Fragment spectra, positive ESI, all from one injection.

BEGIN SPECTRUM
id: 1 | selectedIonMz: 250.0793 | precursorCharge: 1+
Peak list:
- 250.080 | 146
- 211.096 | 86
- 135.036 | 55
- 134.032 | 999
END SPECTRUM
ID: Tentatively Deoxycytidine, N=c1ccn(C2CC(O)C(CO)O2)c(O)n1 (C9H13N3O4, [M+Na]+). Eluted at 3.3 min.
Assigned peaks: 250.080 C9H13N3NaO4+ (precursor); 134.032 C4H5N3NaO+
Chance of each structure for C9H13N3O4 [M+Na]+: Deoxycytidine, N=c1ccn(C2CC(O)C(CO)O2)c(O)n1: 0.61; CC1OC(n2ccc(N)nc2=O)C(O)C1O: 0.04; not listed: 0.35

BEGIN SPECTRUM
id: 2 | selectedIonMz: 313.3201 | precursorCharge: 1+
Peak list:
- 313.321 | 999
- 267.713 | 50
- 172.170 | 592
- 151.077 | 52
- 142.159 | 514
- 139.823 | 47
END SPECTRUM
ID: Best ion formula, uncertain: C19H41N2O+. This scan alone may not settle the call. Eluted at 3.4 min.
Assigned peaks: 313.321 C19H41N2O+ (precursor); 172.170 C10H22NO+; 142.159 C9H20N+

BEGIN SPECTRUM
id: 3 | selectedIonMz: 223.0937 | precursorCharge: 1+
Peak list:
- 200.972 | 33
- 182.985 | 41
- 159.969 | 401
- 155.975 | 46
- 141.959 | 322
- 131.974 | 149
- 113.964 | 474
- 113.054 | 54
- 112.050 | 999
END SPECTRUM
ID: Composition C8H11N6O2+; not identified further. Much of the strong signal is not assigned to this ion. Eluted at 3.4 min.

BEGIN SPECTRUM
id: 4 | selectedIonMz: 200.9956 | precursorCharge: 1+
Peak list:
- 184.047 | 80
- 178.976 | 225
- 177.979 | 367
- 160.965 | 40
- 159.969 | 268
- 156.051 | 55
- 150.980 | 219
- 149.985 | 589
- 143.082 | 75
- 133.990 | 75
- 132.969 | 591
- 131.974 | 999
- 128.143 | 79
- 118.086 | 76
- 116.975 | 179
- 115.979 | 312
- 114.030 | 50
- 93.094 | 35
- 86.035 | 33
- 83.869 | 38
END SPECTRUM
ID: Reads as inorganic or metal-containing ion. Eluted at 3.4 min.

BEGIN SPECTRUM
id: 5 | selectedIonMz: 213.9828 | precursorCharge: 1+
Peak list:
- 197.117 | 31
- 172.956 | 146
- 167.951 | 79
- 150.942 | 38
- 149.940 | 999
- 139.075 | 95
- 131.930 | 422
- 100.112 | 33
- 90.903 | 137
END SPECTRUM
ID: Reads as inorganic or metal-containing ion. Eluted at 3.5 min.

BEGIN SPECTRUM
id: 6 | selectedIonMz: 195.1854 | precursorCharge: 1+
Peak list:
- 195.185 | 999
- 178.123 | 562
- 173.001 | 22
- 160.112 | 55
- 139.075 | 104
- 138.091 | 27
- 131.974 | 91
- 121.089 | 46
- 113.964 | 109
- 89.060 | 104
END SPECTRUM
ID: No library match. No formula scored well. Eluted at 3.5 min.

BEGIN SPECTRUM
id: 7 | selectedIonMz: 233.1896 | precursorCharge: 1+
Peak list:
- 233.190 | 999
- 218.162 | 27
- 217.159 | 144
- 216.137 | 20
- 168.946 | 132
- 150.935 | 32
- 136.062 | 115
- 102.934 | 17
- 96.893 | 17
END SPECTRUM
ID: Best ion formula, uncertain: C16H25O+. This scan alone may not settle the call. Eluted at 3.5 min.

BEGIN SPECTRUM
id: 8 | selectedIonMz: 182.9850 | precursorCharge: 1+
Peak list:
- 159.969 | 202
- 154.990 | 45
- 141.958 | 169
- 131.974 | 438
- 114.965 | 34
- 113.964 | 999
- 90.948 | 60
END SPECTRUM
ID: Reads as inorganic or metal-containing ion. Eluted at 3.5 min.

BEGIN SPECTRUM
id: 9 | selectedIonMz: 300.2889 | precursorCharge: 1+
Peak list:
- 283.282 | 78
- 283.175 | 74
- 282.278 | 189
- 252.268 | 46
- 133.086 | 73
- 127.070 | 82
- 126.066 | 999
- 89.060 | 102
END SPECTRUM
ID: C18H38NO2+; most likely C18H37NO2 as [M+H]+. No structure assigned. Much of the strong signal is not assigned to this ion. Eluted at 3.6 min.

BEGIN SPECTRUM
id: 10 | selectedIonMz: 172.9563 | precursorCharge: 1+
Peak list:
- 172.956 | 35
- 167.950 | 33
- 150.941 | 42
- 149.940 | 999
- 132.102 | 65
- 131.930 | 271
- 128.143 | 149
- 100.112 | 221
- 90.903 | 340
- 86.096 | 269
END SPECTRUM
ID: Reads as inorganic or metal-containing ion. Eluted at 3.6 min.

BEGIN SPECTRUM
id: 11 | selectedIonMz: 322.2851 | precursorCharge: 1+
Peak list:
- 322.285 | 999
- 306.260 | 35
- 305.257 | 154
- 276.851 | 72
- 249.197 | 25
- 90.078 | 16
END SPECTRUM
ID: C19H36N3O+; most likely C19H35N3O as [M+H]+. No structure assigned. Eluted at 3.6 min.
Assigned peaks: 322.285 C19H36N3O+ (precursor); 305.257 C19H33N2O+ (NH3 lost); 249.197 C15H25N2O+ (C4H11N lost)
Chance of each structure for C19H35N3O [M+H]+: CC(C)CN1CCC(CNC(=O)C2CC3CCCC(C2)C3N)C1: 0.24; not listed: 0.76

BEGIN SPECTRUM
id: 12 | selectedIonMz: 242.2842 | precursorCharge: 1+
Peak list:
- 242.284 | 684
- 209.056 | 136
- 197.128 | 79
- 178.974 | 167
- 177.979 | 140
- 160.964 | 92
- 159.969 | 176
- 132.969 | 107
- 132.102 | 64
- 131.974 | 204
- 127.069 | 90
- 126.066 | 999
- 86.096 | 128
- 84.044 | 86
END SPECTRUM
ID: Best ion formula, uncertain: C16H36N+. This scan alone may not settle the call. Much of the strong signal is not assigned to this ion. Eluted at 3.6 min.

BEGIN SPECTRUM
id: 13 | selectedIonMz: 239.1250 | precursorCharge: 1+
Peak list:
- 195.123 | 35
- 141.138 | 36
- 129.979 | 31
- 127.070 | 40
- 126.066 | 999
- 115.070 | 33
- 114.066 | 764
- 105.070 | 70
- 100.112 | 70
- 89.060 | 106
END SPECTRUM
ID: Best ion formula, uncertain: C11H20NaO4+. This spectrum alone may not be enough to confirm it. Eluted at 3.6 min.
Assigned peaks: 105.070 C8H9+; 89.060 C4H9O2+

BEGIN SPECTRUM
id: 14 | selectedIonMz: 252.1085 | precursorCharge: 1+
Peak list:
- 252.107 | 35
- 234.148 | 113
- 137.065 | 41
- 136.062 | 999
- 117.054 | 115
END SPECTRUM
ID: C10H14N5O3+; most likely C10H13N5O3 as [M+H]+. No structure assigned. Eluted at 3.6 min.
Assigned peaks: 252.107 C10H14N5O3+ (precursor); 136.062 C5H6N5+; 117.054 C5H9O3+
Chance of each structure for C10H13N5O3 [M+H]+: Deoxyadenosine, Nc1ncnc2c1ncn2C1CC(O)C(CO)O1: 0.30; cordycepin, Nc1ncnc2c1ncn2C1OC(CO)CC1O: 0.08; Oxetanocin A, Nc1ncnc2c1ncn2C1OC(CO)C1CO: 0.06; not listed: 0.56

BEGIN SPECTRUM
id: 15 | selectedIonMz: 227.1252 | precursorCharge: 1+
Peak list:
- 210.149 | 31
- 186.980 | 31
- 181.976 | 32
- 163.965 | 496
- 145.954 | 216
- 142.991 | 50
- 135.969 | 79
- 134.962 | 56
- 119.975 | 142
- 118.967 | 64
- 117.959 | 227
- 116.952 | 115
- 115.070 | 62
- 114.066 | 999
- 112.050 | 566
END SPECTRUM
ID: Best ion formula, uncertain: C8H15N6O2+. Eluted at 3.7 min.
Assigned peaks: 114.066 C4H8N3O+; 112.050 C4H6N3O+

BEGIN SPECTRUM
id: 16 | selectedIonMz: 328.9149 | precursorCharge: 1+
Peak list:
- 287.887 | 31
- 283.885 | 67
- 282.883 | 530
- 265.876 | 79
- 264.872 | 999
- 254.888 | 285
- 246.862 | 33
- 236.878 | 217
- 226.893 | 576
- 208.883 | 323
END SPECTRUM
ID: Reads as inorganic or metal-containing ion. Eluted at 3.7 min.

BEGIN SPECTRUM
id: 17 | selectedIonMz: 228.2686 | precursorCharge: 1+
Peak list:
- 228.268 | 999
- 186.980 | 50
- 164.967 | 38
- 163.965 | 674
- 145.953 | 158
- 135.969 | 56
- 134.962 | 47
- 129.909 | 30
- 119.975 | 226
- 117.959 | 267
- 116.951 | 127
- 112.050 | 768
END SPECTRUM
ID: Best ion formula, uncertain: C15H34N+. This scan alone may not settle the call. Much of the strong signal is not assigned to this ion. Eluted at 3.7 min.

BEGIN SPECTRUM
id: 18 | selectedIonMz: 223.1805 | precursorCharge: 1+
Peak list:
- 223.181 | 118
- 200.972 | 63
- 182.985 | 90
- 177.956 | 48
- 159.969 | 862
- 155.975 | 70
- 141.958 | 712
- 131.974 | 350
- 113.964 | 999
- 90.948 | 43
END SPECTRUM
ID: Reads as inorganic or metal-containing ion. Eluted at 3.7 min.

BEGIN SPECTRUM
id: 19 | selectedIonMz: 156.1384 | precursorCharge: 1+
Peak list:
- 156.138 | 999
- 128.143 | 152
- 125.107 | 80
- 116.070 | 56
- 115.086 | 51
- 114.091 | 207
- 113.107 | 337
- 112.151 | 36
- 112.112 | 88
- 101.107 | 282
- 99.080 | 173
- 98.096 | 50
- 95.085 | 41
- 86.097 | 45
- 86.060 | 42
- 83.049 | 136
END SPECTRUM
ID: C9H18NO+; most likely C9H17NO as [M+H]+. No structure assigned. Eluted at 3.8 min.
Assigned peaks: 156.138 C9H18NO+ (precursor); 128.143 C8H18N+ (CO lost); 114.091 C6H12NO+ (C3H6 lost); 112.112 C7H14N+ (C2H4O lost); 99.080 C6H11O+ (C3H7N lost); 98.096 C6H12N+ (C3H6O lost); 95.085 C7H11+ (C2H7NO lost); 86.097 C5H12N+ (C4H6O lost); 86.060 C4H8NO+ (C5H10 lost); 83.049 C5H7O+ (C4H11N lost)
Chance of each structure for C9H17NO [M+H]+: 3-methyl-N-(2-methylpropyl)but-2-enamide, CC(C)=CC(=O)NCC(C)C: 0.24; 1-methyl-N-(2-methylpropyl)cyclopropane-1-carboxamide, CC(C)CNC(=O)C1(C)CC1: 0.03; not listed: 0.73

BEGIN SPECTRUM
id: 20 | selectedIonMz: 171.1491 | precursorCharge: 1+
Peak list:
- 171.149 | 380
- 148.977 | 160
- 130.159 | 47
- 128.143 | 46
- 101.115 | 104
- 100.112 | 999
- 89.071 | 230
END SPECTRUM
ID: C9H19N2O+; most likely C9H18N2O as [M+H]+. No structure assigned. Eluted at 3.8 min.
Assigned peaks: 171.149 C9H19N2O+ (precursor); 128.143 C8H18N+ (HNCO lost); 100.112 C6H14N+ (C3H5NO lost); 89.071 C3H9N2O+ (C6H10 lost)
Chance of each structure for C9H18N2O [M+H]+: 2-amino-N-cyclohexylpropanamide, CC(N)C(=O)NC1CCCCC1: 0.12; 1-Cyclohexyl-3-ethylurea, CCNC(=O)NC1CCCCC1: 0.11; not listed: 0.77

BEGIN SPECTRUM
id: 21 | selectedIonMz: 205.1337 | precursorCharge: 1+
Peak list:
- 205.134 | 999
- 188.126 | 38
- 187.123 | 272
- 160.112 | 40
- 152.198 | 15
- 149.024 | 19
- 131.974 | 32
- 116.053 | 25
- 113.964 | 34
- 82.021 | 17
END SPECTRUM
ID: C12H17N2O+; most likely C12H16N2O as [M+H]+. No structure assigned. This scan alone may not settle the call. Eluted at 3.8 min.
Assigned peaks: 205.134 C12H17N2O+ (precursor); 187.123 C12H15N2+ (H2O lost); 160.112 C11H14N+ (CH3NO lost)

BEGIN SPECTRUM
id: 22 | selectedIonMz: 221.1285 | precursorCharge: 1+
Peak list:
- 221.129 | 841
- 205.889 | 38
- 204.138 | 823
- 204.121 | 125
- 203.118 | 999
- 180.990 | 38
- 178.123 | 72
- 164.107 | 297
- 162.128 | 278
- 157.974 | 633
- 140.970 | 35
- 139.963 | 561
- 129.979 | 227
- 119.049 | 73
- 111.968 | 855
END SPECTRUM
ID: C12H17N2O2+; most likely C12H16N2O2 as [M+H]+. No structure assigned. Much of the strong signal is not assigned to this ion. Eluted at 3.8 min.

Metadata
Sample origin: Homo sapiens
Acquired on: Q Exactive
Study design: Sputum methanol extracts from cystic fibrosis patients treated with tobramycin were analysed by HILIC LC-MS/MS to detect tobramycin and its metabolites. Some patients had Aspergillus reads in oxygen experiments and others did not. Each patient has five replicate injections.
Method: HILIC positive DDA Q Exactive
Extract: methanol, then water/methanol 4:1
Treatment: tobramycin
Clinical group: cystic fibrosis
Material: sputum
Data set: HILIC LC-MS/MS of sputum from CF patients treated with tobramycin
